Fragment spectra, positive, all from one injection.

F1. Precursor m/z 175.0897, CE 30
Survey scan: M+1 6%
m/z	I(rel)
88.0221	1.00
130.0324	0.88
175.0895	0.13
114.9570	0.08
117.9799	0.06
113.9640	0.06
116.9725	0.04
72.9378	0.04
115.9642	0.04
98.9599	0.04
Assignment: C7H15N2OS+; most likely C7H14N2OS as [M+H]+. No structure assigned. Estimated probability 0.89. RT 812 s.
Peak formulas, by exact mass: 88.0221 C3H6NS+ loss of C4H9NO; 130.0324 C5H8NOS+ loss of C2H7N; 175.0895 precursor
Structure candidates for C7H14N2OS [M+H]+, most likely first: 37% N,N-dimethylmorpholine-4-carbothioamide, CN(C)C(=S)N1CCOCC1; 63% none of these

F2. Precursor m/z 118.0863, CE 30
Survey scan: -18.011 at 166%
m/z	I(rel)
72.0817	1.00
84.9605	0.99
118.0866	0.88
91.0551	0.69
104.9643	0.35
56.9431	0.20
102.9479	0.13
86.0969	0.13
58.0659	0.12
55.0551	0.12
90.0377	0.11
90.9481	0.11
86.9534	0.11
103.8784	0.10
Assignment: Composition C5H12NO2+; not identified further. Some main peaks are unassigned, so the spectrum may be mixed. RT 812 s.

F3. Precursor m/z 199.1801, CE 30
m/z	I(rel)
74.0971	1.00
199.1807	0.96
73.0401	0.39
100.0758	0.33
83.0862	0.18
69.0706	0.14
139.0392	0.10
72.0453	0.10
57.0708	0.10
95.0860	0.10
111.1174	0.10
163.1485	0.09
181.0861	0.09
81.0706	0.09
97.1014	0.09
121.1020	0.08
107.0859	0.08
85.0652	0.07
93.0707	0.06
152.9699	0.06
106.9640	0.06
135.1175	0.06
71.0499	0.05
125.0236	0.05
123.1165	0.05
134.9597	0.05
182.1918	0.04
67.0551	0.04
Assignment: C11H23N2O+; most likely C11H22N2O as [M+H]+. No structure assigned. Estimated probability 0.90. RT 814 s.
Peak formulas, by exact mass: 57.0708 C4H9+; 67.0551 C5H7+; 69.0706 C5H9+; 71.0499 C4H7O+; 72.0453 C3H6NO+; 73.0401 C2H5N2O+; 74.0971 C4H12N+; 81.0706 C6H9+; 83.0862 C6H11+; 85.0652 C5H9O+; 93.0707 C7H9+; 95.0860 C7H11+; 97.1014 C7H13+; 100.0758 C5H10NO+ loss of C6H13N; 107.0859 C8H11+ loss of C3H12N2O; 111.1174 C8H15+ loss of C3H8N2O; 121.1020 C9H13+ loss of C2H10N2O; 123.1165 C9H15+ loss of C2H8N2O; 135.1175 C10H15+ loss of CH8N2O; 199.1807 precursor
Structure candidates for C11H22N2O [M+H]+, most likely first: 10% 3-cyclohexyl-1,1-diethylurea, CCN(CC)C(=O)NC1CCCCC1; 90% none of these

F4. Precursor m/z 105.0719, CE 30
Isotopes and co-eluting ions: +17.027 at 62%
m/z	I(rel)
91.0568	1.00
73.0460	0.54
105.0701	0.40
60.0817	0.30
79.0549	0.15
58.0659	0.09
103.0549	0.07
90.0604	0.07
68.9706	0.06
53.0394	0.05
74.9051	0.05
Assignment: Neutral losses: CH4O to 73.0460. By mass alone: 103.0549 C8H7+, 79.0549 C6H7+. No formula scored well. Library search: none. RT 817 s.

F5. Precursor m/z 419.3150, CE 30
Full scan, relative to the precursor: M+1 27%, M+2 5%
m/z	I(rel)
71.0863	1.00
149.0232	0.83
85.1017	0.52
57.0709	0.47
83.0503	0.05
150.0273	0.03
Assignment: By mass alone: 85.1017 C6H13+, 71.0863 C5H11+. No formula scored well. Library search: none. RT 813 s.

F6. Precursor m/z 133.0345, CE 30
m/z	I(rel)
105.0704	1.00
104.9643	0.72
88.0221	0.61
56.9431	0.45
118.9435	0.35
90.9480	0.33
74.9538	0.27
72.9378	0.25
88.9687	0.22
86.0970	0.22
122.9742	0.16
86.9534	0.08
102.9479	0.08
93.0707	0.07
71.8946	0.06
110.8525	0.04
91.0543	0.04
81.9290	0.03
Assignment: Likely inorganic or metal-containing ion. This scan alone may not settle the call. Estimated probability 0.78. RT 811 s.

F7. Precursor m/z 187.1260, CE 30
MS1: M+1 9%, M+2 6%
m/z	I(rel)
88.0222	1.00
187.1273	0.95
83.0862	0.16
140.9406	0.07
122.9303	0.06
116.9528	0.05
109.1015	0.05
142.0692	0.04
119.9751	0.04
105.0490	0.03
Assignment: Tentatively 3-cyclohexyl-1,1-dimethylthiourea, CN(C)C(=S)NC1CCCCC1 (C9H18N2S, [M+H]+). Estimated probability 0.61. RT 814 s.
Peak formulas, by exact mass: 83.0862 C6H11+; 88.0222 C3H6NS+ loss of C6H13N; 109.1015 C8H13+ loss of CH6N2S; 142.0692 C7H12NS+ loss of C2H7N; 187.1273 precursor
Structure candidates for C9H18N2S [M+H]+, most likely first: 61% 3-cyclohexyl-1,1-dimethylthiourea, CN(C)C(=S)NC1CCCCC1; 39% none of these

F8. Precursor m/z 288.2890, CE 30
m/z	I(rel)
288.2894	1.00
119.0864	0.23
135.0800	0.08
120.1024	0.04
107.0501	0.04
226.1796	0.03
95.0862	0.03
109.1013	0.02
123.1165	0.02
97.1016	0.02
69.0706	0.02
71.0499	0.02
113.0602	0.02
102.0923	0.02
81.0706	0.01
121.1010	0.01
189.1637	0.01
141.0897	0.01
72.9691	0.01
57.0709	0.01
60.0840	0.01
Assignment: Best ion formula, uncertain: C17H38NO2+. RT 817 s.

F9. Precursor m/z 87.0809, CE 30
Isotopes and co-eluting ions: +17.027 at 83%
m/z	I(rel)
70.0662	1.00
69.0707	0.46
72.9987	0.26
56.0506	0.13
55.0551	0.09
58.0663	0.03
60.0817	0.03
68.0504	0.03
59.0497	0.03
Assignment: Neutral losses: H2O to 69.0707. By mass alone: 69.0707 C5H9+. No formula scored well. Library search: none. RT 811 s.

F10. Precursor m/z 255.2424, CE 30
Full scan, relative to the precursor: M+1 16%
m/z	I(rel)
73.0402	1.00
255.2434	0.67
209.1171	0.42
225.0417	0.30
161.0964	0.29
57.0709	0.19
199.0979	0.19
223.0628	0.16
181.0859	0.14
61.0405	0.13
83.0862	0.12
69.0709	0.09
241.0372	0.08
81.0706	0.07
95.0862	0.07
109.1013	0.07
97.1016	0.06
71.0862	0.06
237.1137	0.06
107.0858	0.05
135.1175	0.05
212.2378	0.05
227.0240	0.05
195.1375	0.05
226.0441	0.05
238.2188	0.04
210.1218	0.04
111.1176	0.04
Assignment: Best ion formula, uncertain: C15H31N2O+. This spectrum alone may not be enough to confirm it. RT 816 s.

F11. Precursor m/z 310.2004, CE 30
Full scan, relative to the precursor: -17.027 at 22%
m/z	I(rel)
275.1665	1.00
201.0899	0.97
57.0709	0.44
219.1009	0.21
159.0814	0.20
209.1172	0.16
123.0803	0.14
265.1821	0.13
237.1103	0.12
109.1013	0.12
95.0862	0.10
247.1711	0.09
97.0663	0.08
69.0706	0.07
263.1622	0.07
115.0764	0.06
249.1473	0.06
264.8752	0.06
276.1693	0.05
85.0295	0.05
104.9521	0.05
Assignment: C17H28NO4+; most likely C17H24O4 as [M+NH4]+. No structure assigned. RT 812 s.

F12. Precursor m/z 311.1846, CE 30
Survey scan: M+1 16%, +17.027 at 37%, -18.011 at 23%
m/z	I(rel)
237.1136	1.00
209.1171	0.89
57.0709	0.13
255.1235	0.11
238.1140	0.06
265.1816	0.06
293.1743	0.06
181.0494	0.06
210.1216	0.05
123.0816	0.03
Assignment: Best ion formula, uncertain: C17H27O5+. Estimated probability 0.83. RT 816 s.
Peak formulas, by exact mass: 57.0709 C4H9+; 181.0494 C9H9O4+; 209.1171 C12H17O3+; 237.1136 C13H17O4+ loss of C4H10O; 255.1235 C13H19O5+ loss of C4H8; 265.1816 C16H25O3+ loss of CH2O2

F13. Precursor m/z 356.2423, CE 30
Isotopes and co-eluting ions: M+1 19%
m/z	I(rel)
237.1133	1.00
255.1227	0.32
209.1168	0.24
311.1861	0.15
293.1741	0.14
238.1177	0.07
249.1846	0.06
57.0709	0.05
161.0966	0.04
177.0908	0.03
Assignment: Best ion formula, uncertain: C19H34NO5+. This spectrum alone may not be enough to confirm it. Some main peaks are unassigned, so the spectrum may be mixed. RT 817 s.

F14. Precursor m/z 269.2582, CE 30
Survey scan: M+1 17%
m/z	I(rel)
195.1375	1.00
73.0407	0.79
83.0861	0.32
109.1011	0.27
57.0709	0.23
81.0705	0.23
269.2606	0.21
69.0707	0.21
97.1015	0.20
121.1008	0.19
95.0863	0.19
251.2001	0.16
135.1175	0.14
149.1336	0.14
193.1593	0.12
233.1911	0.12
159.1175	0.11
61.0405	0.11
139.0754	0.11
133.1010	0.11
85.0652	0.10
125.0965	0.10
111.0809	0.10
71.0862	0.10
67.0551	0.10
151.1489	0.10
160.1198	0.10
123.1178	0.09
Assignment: Best ion formula, uncertain: C16H33N2O+. This spectrum alone may not be enough to confirm it. Estimated probability 0.77. RT 814 s.
Peak formulas, by exact mass: 57.0709 C4H9+; 67.0551 C5H7+; 69.0707 C5H9+; 71.0862 C5H11+; 73.0407 C2H5N2O+; 81.0705 C6H9+; 83.0861 C6H11+; 85.0652 C5H9O+; 95.0863 C7H11+; 97.1015 C7H13+; 109.1011 C8H13+; 111.0809 C7H11O+; 121.1008 C9H13+; 123.1178 C9H15+; 125.0965 C8H13O+; 133.1010 C10H13+; 135.1175 C10H15+; 151.1489 C11H19+; 269.2606 precursor

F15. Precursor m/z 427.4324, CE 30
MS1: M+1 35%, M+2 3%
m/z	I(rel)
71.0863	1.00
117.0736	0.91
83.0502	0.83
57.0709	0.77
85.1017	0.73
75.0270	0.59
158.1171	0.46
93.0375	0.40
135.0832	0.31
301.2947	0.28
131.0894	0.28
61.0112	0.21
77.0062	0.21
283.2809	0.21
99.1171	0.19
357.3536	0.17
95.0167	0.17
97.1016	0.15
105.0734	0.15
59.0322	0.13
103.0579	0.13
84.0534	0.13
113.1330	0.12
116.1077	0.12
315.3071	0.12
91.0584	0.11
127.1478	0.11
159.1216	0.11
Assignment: By mass alone: 116.1077 C6H14NO+, 113.1330 C8H17+, 99.1171 C7H15+, 97.1016 C7H13+, 85.1017 C6H13+, 71.0863 C5H11+. No formula scored well. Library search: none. RT 812 s.

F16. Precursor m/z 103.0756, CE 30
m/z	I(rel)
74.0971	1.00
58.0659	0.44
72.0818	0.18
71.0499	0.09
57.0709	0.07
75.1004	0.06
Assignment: Best ion formula, uncertain: C5H11O2+. RT 812 s.

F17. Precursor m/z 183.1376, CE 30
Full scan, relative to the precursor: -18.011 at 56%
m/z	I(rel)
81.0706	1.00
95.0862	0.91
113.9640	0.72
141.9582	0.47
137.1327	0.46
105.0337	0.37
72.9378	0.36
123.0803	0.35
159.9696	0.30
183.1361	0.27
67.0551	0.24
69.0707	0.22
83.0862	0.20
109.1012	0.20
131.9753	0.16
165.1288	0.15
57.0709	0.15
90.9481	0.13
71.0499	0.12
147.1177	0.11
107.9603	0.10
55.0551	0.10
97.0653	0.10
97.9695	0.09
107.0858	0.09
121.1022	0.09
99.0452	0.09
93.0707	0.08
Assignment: C11H19O2+; most likely C11H18O2 as [M+H]+. No structure assigned. Estimated probability 0.78. RT 813 s.
Peak formulas, by exact mass: 55.0551 C4H7+; 57.0709 C4H9+; 67.0551 C5H7+; 69.0707 C5H9+; 71.0499 C4H7O+; 81.0706 C6H9+; 83.0862 C6H11+; 93.0707 C7H9+ loss of C4H10O2; 95.0862 C7H11+ loss of C4H8O2; 97.0653 C6H9O+ loss of C5H10O; 99.0452 C5H7O2+ loss of C6H12; 107.0858 C8H11+ loss of C3H8O2; 109.1012 C8H13+ loss of C3H6O2; 121.1022 C9H13+ loss of C2H6O2; 123.0803 C8H11O+ loss of C3H8O; 137.1327 C10H17+ loss of CH2O2; 147.1177 C11H15+ loss of 2 H2O; 165.1288 C11H17O+ loss of H2O

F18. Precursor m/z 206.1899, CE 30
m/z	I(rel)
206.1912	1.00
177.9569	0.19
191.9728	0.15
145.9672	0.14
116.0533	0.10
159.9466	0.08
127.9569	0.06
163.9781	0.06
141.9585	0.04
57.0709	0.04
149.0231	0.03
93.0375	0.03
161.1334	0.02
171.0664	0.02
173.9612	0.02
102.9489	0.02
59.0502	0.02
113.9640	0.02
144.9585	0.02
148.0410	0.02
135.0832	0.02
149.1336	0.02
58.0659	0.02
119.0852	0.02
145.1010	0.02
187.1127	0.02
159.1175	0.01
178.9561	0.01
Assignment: By mass alone: 161.1334 C12H17+, 149.1336 C11H17+, 58.0659 C3H8N+. No formula scored well. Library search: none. The spectrum may be mixed. RT 812 s.

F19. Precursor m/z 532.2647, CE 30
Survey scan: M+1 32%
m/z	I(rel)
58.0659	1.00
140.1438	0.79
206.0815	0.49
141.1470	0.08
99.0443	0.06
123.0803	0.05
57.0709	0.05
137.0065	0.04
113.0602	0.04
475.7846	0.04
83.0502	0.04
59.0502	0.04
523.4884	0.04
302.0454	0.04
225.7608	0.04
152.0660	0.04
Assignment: By mass alone: 140.1438 C9H18N+, 99.0443 C5H7O2+, 58.0659 C3H8N+. No formula scored well. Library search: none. RT 815 s.

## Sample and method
Organism: Homo sapiens
MS platform: Agilent 6545 QTOF
Preparation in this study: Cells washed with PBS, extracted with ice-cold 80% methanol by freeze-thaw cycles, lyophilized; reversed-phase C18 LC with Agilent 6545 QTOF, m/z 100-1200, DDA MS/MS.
Run details: extract: 80% methanol; material: breast cancer cells; strain: MDA-MB-231; genotype: KDM2B knockdown (shKDM2B); chromatography: Reversed phase; Agilent InfityLab Poroshell 120 SB-C18 (100 x 2.1mm, 2.7um)
Dataset: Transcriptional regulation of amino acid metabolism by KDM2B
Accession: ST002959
